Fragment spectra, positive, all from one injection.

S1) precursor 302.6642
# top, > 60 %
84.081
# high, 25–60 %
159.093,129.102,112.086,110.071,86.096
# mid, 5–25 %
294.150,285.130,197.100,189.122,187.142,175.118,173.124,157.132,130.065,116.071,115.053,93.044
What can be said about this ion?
Fragments with one fitting formula: 86.096 C5H12N+, 84.081 C5H10N+. No confident formula. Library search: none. tR 57 s.

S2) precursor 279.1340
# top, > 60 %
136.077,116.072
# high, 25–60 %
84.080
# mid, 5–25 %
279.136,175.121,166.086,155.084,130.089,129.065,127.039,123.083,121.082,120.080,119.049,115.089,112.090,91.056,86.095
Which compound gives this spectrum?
The ion is C14H19N2O4+. tR 83 s.

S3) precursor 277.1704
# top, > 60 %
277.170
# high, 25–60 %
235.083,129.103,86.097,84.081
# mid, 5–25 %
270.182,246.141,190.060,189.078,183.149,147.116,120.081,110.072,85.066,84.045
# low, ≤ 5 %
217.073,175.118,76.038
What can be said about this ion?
Fragments with one fitting formula: 120.081 C8H10N+, 86.097 C5H12N+, 85.066 C5H9O+, 84.081 C5H10N+, 84.045 C4H6NO+. No confident formula. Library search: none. tR 130 s.

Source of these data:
Source: Paraeggerthella hongkongensis
Acquired on: maXis
Preparation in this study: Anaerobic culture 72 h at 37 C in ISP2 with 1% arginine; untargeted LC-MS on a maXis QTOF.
Strain: RC22A
Setting: anaerobic, 37 C
Method: maXis
Time: 72 h
Medium: ISP2 with 1% arginine
Study: UCSF E lenta cultures of 30 isolates
